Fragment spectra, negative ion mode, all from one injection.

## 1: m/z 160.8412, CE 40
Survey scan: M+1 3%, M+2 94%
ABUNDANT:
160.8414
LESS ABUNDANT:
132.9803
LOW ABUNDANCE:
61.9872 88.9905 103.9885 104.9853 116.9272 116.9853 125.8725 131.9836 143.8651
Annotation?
Likely inorganic or metal-containing ion. Confidence 0.80. Eluted at 5.0 min.

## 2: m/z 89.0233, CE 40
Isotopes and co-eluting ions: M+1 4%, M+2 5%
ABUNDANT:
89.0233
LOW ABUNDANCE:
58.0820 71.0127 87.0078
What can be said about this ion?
Ion C3H5O3-, likely [M-H]- of C3H6O3; structure open. Confidence 0.72. Eluted at 5.0 min.
Peaks: 71.0127 C3H3O2- loss of H2O; 89.0233 C3H5O3- precursor
Ranked candidates for C3H6O3 [M-H]-: Dihydroxyacetone, O=C(CO)CO: 0.16; Lactic acid, CC(O)C(=O)O: 0.03; not listed: 0.81

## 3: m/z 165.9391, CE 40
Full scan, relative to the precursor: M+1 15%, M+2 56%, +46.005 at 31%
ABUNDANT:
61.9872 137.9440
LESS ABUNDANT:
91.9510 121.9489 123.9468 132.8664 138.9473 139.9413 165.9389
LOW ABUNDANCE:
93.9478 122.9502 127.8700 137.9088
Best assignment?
Likely inorganic or metal-containing ion. Confidence 0.80. Eluted at 5.0 min.

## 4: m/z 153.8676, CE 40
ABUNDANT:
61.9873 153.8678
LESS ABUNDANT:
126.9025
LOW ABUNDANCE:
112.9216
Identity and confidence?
Likely inorganic or metal-containing ion. Confidence 0.80. Eluted at 5.0 min.

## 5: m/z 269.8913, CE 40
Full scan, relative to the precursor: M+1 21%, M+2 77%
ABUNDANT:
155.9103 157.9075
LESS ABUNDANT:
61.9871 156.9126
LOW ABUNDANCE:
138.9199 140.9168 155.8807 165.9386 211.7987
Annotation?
Likely inorganic or metal-containing ion. Confidence 0.80. Eluted at 5.0 min.

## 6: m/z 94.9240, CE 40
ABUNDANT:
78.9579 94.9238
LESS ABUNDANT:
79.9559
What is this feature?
Likely inorganic or metal-containing ion. A better scan would help confirm this. Confidence 0.78. Eluted at 5.0 min.

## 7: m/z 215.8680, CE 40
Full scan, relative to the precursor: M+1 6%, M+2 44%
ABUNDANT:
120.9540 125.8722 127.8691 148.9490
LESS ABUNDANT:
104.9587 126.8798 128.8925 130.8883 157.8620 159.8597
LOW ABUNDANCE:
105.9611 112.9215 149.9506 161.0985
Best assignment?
Likely inorganic or metal-containing ion. Confidence 0.80. Eluted at 5.0 min.

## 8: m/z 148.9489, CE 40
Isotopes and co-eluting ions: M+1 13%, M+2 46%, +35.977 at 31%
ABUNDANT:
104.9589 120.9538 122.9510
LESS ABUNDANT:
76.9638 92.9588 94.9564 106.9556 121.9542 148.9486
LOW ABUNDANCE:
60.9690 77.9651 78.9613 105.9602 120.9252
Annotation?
Likely inorganic or metal-containing ion. Confidence 0.80. Eluted at 5.0 min.

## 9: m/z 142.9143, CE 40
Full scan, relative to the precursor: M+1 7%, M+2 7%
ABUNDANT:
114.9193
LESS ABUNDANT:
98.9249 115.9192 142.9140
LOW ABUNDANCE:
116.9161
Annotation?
Likely inorganic or metal-containing ion. Confidence 0.80. Eluted at 5.0 min.

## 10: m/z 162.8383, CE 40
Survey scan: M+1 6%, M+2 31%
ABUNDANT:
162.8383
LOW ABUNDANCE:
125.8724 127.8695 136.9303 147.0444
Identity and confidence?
Likely inorganic or metal-containing ion. Confidence 0.80. Eluted at 5.0 min.

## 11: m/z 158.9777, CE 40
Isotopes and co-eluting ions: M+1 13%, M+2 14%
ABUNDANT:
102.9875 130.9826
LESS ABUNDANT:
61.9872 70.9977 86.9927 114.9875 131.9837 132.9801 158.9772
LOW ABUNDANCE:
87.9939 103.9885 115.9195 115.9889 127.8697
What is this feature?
Precursor loses CO to 130.9826, CO2 to 114.9875. Eluted at 5.0 min.

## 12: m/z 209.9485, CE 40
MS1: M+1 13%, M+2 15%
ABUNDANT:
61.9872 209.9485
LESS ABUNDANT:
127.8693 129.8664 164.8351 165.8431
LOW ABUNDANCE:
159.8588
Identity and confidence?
Likely inorganic or metal-containing ion. Confidence 0.80. Eluted at 5.0 min.

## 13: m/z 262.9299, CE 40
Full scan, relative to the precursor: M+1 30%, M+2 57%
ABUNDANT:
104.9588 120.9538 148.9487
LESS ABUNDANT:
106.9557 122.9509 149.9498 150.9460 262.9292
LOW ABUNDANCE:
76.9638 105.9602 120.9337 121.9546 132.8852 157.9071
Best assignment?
Likely inorganic or metal-containing ion. Confidence 0.80. Eluted at 5.0 min.

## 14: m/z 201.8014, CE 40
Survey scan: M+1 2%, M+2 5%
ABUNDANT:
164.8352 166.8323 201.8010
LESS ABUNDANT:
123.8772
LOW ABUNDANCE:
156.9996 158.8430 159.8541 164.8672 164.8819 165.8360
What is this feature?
Likely inorganic or metal-containing ion. Confidence 0.80. Eluted at 5.0 min.

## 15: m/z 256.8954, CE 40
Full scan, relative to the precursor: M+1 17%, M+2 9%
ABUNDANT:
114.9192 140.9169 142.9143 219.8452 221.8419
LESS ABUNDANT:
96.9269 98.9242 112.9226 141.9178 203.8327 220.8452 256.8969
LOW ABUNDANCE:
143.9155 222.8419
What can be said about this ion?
Likely inorganic or metal-containing ion. Confidence 0.80. Eluted at 5.0 min.

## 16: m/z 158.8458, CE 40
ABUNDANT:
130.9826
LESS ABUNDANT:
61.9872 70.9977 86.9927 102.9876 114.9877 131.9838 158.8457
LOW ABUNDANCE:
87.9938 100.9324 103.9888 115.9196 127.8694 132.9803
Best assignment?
Likely inorganic or metal-containing ion. A better scan would help confirm this. Confidence 0.78. The spectrum may be mixed. Eluted at 5.0 min.

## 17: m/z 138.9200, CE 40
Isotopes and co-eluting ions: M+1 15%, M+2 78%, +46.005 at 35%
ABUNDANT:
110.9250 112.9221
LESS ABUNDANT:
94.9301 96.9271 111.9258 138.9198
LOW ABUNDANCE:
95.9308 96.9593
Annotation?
Likely inorganic or metal-containing ion. Confidence 0.80. Eluted at 5.0 min.

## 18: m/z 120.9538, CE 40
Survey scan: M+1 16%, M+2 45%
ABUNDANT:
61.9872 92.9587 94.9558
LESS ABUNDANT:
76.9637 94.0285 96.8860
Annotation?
Likely inorganic or metal-containing ion. Confidence 0.80. Eluted at 5.0 min.

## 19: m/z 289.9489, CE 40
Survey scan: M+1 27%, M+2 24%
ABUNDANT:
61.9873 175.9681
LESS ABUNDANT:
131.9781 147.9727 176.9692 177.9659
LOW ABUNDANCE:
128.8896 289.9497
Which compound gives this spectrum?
Likely inorganic or metal-containing ion. Confidence 0.80. Eluted at 5.0 min.

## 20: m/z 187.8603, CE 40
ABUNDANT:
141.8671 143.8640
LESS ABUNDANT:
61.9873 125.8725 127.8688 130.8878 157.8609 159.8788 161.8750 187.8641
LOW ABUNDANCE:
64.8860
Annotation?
Likely inorganic or metal-containing ion. Confidence 0.80. Eluted at 5.0 min.

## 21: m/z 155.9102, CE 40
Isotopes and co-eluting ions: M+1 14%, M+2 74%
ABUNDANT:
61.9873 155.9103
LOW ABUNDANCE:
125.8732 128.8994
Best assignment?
Likely inorganic or metal-containing ion. Confidence 0.80. Eluted at 5.0 min.

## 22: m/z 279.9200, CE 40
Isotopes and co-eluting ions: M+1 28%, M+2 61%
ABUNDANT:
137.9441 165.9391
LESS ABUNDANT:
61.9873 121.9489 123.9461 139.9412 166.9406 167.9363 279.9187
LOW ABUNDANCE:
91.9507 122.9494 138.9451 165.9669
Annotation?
Likely inorganic or metal-containing ion. Confidence 0.80. Eluted at 5.0 min.

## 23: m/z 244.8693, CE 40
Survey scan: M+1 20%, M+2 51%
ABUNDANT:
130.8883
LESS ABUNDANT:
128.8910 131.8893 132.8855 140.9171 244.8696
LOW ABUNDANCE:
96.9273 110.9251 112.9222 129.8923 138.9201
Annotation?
Likely inorganic or metal-containing ion. Confidence 0.80. Eluted at 5.0 min.

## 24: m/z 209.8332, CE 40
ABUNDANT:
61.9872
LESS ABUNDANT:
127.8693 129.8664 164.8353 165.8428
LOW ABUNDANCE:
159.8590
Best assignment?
Likely inorganic or metal-containing ion. Confidence 0.80. The spectrum may be mixed. Eluted at 5.0 min.

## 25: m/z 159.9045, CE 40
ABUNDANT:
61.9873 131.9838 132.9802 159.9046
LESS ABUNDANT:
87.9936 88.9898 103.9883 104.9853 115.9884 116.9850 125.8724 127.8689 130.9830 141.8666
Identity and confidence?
Likely inorganic or metal-containing ion. Confidence 0.80. The spectrum may be mixed. Eluted at 5.0 min.

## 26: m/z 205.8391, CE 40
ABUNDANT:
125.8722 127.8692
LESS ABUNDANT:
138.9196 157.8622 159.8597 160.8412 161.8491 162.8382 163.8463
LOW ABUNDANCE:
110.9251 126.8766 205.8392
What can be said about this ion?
Likely inorganic or metal-containing ion. Confidence 0.80. Eluted at 5.0 min.

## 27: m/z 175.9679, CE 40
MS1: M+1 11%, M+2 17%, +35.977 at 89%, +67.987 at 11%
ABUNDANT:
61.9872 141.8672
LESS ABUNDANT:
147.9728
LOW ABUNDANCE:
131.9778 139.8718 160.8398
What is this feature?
Likely inorganic or metal-containing ion. Confidence 0.80. Eluted at 5.1 min.

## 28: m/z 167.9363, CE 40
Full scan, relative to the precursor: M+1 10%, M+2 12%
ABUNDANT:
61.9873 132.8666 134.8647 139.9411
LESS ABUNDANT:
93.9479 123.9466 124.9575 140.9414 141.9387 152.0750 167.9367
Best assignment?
Likely inorganic or metal-containing ion. Confidence 0.80. Eluted at 5.1 min.

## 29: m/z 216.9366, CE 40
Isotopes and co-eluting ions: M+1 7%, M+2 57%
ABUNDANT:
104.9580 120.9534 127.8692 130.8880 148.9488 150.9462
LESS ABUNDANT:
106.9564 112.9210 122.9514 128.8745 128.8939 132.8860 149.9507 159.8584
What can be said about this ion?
Likely inorganic or metal-containing ion. Confidence 0.80. Eluted at 5.1 min.

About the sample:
Organism or sample type: Homo sapiens
MS platform: Thermo Q Exactive HF-X Orbitrap
Sample metadata: genotype: non-targeting control shRNA; method: negative ion mode; material: gastric cancer cells; strain: SNU-668 Erastin-resistant; treatment: Control; sample source: NC4
Project: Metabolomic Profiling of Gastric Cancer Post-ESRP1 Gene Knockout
